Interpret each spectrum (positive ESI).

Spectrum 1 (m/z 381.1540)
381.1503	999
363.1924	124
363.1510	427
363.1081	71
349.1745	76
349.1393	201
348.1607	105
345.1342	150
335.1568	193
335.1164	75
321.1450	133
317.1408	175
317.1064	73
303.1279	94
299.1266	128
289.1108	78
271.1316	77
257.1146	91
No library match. Formula: undetermined. tR 226 s.

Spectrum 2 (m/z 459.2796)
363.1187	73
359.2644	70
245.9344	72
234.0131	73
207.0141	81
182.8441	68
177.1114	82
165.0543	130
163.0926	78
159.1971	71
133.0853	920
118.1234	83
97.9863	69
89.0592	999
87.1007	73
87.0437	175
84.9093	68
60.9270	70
[M+H]+ of C20H42O11, probably decaethylene glycol, OCCOCCOCCOCCOCCOCCOCCOCCOCCOCCO. This scan alone may not settle the call. tR 221 s.
Peaks:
- 177.1114 C8H17O4+ (*CCOCCOCCOCCO)
- 165.0543 C9H9O3+
- 133.0853 C6H13O3+ (*CCOCCOCCO)
- 89.0592 C4H9O2+ (*CCOCCO)
- 87.0437 C4H7O2+
Ranked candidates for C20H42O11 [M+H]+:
- decaethylene glycol, OCCOCCOCCOCCOCCOCCOCCOCCOCCOCCO 0.77
- something else 0.23

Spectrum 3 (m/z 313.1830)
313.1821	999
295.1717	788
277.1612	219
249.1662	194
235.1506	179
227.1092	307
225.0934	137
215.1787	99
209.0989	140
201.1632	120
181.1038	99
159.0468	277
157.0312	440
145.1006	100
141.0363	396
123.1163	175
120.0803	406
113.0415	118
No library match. Formula: undetermined. Losses from the precursor: H2O to 295.1717, 2 H2O to 277.1612, CH2O2 + H2O to 249.1662. Fragments with one fitting formula: 123.1163 C9H15+. tR 231 s.

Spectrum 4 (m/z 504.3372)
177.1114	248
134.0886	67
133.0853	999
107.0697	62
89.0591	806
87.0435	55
[M+NH4]+ of C22H46O11; best candidate, uncertain: CCOCCOCCOCCOCCOCCOCCOCCOCCOCCOCCO. tR 220 s.
Peaks:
- 177.1114 C8H17O4+
- 133.0853 C6H13O3+
- 107.0697 C4H11O3+
- 89.0591 C4H9O2+
- 87.0435 C4H7O2+
Ranked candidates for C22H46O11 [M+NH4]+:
- CCOCCOCCOCCOCCOCCOCCOCCOCCOCCOCCO 0.64
- OCCOCCOCCOCCOCCCCOCCOCCOCCOCCOCCO 0.03
- something else 0.33

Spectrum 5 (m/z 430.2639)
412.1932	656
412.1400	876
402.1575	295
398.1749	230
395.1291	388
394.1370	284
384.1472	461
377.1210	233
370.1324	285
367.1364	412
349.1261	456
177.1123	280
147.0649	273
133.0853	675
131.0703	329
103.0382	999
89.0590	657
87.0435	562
C18H40NO10+; most likely C18H36O10 as [M+NH4]+. No structure assigned. tR 198 s.

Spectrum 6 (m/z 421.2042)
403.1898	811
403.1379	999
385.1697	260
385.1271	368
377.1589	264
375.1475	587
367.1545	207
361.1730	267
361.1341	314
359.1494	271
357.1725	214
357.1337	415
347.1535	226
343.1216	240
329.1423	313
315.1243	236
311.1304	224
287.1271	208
Reads as metal adduct ion. tR 236 s.

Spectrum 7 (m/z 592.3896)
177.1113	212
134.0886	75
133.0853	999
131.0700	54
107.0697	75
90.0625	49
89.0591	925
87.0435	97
C26H58NO13+; most likely C26H54O13 as [M+NH4]+. No structure assigned. tR 241 s.
Peaks:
- 177.1113 C8H17O4+
- 133.0853 C6H13O3+
- 131.0700 C6H11O3+
- 107.0697 C4H11O3+
- 89.0591 C4H9O2+
- 87.0435 C4H7O2+
Ranked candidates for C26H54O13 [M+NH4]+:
- CCOCCOCCOCCOCCOCCOCCOCCOCCOCCOCCOCCOCCO 0.43
- OCCOCCOCCOCCOCCOCCCCOCCOCCOCCOCCOCCOCCO 0.05
- something else 0.52

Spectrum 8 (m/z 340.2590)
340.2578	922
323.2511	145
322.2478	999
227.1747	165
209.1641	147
[M+H]+ of C18H33N3O3, probably O=C1CCCCCNC(=O)CCCCCNC(=O)CCCCCN1. tR 200 s.
Peaks:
- 340.2578 precursor
- 322.2478 C18H32N3O2+ (H2O lost)
- 227.1747 C12H23N2O2+
- 209.1641 C12H21N2O+
Ranked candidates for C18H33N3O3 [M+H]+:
- O=C1CCCCCNC(=O)CCCCCNC(=O)CCCCCN1 0.75
- something else 0.25

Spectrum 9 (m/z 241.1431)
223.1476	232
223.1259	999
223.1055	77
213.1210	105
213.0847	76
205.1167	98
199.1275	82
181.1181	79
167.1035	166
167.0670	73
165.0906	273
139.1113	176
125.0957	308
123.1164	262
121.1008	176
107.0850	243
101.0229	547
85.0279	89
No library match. Formula: undetermined. Fragments with one fitting formula: 165.0906 C10H13O2+, 139.1113 C9H15O+, 125.0957 C8H13O+, 123.1164 C9H15+, 121.1008 C9H13+, 107.0850 C8H11+, 101.0229 C4H5O3+, 85.0279 C4H5O2+. tR 236 s.

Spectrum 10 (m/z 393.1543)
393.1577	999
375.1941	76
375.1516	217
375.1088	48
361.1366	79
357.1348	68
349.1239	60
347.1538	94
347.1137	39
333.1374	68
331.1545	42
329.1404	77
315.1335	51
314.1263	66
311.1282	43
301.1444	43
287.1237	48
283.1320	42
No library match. Formula: undetermined. tR 238 s.

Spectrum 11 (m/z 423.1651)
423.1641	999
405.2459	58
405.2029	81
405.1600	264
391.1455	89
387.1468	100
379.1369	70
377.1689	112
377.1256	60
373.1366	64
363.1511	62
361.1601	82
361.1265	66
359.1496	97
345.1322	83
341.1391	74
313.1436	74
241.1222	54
Ion formula probably C21H27O9+. The call may need more than this one scan. tR 243 s.

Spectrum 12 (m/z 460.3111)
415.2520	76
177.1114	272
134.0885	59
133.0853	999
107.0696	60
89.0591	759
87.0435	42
[M+NH4]+ of C20H42O10; best candidate, uncertain: PEG-10EO, CCOCCOCCOCCOCCOCCOCCOCCOCCOCCO. tR 208 s.
Peaks:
- 415.2520 C18H39O10+ (C2H7N lost)
- 177.1114 C8H17O4+
- 133.0853 C6H13O3+
- 107.0696 C4H11O3+
- 89.0591 C4H9O2+
- 87.0435 C4H7O2+
Ranked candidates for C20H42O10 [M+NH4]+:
- PEG-10EO, CCOCCOCCOCCOCCOCCOCCOCCOCCOCCO 0.55
- something else 0.45

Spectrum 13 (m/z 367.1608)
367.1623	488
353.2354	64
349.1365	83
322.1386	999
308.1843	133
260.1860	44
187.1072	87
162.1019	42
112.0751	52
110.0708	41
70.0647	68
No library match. Tentative formulas, best first: C16H23N4O6+ (51% of fragment height). Losses from the precursor: CH3NO to 322.1386. Fragments with one fitting formula: 112.0751 C6H10NO+, 70.0647 C4H8N+. tR 225 s.

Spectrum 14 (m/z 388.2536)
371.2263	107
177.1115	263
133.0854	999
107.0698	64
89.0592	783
[M+NH4]+ of C16H34O9, probably Octaethylene glycol, OCCOCCOCCOCCOCCOCCOCCOCCO. tR 194 s.
Peaks:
- 371.2263 C16H35O9+ (NH3 lost)
- 177.1115 C8H17O4+ (*CCOCCOCCOCCO)
- 133.0854 C6H13O3+ (*CCOCCOCCO)
- 107.0698 C4H11O3+ (*OCCOCCO)
- 89.0592 C4H9O2+ (*CCOCCO)
Ranked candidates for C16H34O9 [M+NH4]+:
- Octaethylene glycol, OCCOCCOCCOCCOCCOCCOCCOCCO 0.90
- something else 0.10

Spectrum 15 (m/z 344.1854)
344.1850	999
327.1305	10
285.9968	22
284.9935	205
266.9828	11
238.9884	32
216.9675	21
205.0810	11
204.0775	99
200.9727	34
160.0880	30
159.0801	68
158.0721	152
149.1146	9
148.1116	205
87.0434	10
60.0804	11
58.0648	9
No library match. Tentative formulas, best first: C20H26NO4+ (53% of fragment height). Under C20H26NO4+: assigned ions: 159.0801 C11H11O+, 148.1116 C10H14N+, 87.0434 C4H7O2+, 60.0804 C3H10N+, 58.0648 C3H8N+. tR 218 s.

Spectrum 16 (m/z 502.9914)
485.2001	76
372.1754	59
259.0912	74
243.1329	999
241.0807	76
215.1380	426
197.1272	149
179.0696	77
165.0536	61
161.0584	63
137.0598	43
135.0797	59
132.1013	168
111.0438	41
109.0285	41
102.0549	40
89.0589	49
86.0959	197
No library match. Formula: undetermined. Fragments with one fitting formula: 135.0797 C9H11O+, 132.1013 C6H14NO2+, 86.0959 C5H12N+. Commonly read as 86.0959 (leucine or isoleucine immonium), though other structures fit. tR 202 s.

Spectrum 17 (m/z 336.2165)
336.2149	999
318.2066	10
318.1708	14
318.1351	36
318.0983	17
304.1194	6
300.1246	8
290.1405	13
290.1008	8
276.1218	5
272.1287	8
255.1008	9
Probably not a sample metabolite as such: calcium adduct ion, CaC13H34N3O4+. tR 202 s.

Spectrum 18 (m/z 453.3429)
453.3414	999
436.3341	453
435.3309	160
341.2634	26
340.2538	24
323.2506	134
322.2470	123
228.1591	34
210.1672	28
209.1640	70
Ion formula probably C24H45N4O4+. Another ion of the same compound would help confirm this. tR 235 s.

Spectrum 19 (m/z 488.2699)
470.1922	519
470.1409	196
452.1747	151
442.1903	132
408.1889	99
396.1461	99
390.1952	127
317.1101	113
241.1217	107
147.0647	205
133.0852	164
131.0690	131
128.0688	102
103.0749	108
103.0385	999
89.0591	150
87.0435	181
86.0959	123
Ion formula probably C20H42NO12+. tR 215 s.
Peaks:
- 390.1952 C14H32NO11+ (C6H10O lost)
- 241.1217 C16H17O2+
- 147.0647 C6H11O4+
- 133.0852 C6H13O3+
- 131.0690 C6H11O3+
- 103.0749 C5H11O2+
- 103.0385 C4H7O3+
- 89.0591 C4H9O2+
- 87.0435 C4H7O2+
- 86.0959 C5H12N+

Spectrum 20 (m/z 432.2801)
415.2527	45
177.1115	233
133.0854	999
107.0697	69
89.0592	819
[M+NH4]+ of C18H38O10, probably Nonaethylene glycol, OCCOCCOCCOCCOCCOCCOCCOCCOCCO. tR 207 s.
Peaks:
- 415.2527 C18H39O10+ (NH3 lost)
- 177.1115 C8H17O4+ (*CCOCCOCCOCCO)
- 133.0854 C6H13O3+ (*CCOCCOCCO)
- 107.0697 C4H11O3+ (*OCCOCCO)
- 89.0592 C4H9O2+ (*CCOCCO)
Ranked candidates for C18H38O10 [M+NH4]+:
- Nonaethylene glycol, OCCOCCOCCOCCOCCOCCOCCOCCOCCO 0.88
- something else 0.12

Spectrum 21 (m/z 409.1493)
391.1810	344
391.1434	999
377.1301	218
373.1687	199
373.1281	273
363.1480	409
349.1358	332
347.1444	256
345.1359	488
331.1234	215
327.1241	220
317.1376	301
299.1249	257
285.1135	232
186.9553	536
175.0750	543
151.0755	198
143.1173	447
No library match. Formula: undetermined. Fragments with one fitting formula: 143.1173 C7H15N2O+. tR 243 s.

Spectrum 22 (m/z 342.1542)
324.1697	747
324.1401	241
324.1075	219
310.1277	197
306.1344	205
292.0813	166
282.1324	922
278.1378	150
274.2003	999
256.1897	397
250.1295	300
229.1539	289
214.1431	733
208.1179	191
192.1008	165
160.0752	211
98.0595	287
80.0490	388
Ion formula C16H24NO7+; adduct and structure open. tR 213 s.
Peaks:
- 310.1277 C15H20NO6+ (CH4O lost)
- 282.1324 C14H20NO5+ (C2H4O2 lost)
- 278.1378 C15H20NO4+ (CH2O2 + H2O lost)
- 214.1431 C11H20NO3+
- 208.1179 C8H18NO5+
- 192.1008 C11H14NO2+
- 160.0752 C10H10NO+
- 98.0595 C5H8NO+
- 80.0490 C5H6N+

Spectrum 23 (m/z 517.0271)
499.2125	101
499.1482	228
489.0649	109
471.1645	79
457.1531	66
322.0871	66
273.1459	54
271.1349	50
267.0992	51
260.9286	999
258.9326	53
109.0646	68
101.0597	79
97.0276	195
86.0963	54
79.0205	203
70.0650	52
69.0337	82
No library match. Formula: undetermined. Fragments with one fitting formula: 109.0646 C7H9O+, 101.0597 C5H9O2+, 97.0276 C5H5O2+, 86.0963 C5H12N+, 70.0650 C4H8N+, 69.0337 C4H5O+. tR 246 s.

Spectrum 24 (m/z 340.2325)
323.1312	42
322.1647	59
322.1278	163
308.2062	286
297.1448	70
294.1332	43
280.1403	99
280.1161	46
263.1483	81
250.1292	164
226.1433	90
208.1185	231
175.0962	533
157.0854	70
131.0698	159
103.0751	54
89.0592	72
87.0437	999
Ion formula probably C15H34NO7+. This scan alone may not settle the call. tR 216 s.
Peaks:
- 308.2062 C14H30NO6+ (CH4O lost)
- 263.1483 C12H23O6+ (C3H11NO lost)
- 226.1433 C12H20NO3+
- 175.0962 C8H15O4+
- 157.0854 C8H13O3+
- 131.0698 C6H11O3+
- 103.0751 C5H11O2+
- 89.0592 C4H9O2+
- 87.0437 C4H7O2+

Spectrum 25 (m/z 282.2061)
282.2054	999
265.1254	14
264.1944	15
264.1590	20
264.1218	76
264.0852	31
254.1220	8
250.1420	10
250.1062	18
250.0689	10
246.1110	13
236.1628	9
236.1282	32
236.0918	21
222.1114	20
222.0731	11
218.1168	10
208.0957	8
Ion formula probably C16H28NO3+. The call may need more than this one scan. tR 200 s.

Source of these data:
Source given for the study: environmental samples
Mass spectrometer: LTQ Orbitrap Elite
Extract: PPL solid-phase extraction
Method: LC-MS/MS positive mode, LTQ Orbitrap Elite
Latitude and longitude as deposited: 32.87 N, 117.26 W
Material: seawater or river water
Setting: pier ocean water
Dataset: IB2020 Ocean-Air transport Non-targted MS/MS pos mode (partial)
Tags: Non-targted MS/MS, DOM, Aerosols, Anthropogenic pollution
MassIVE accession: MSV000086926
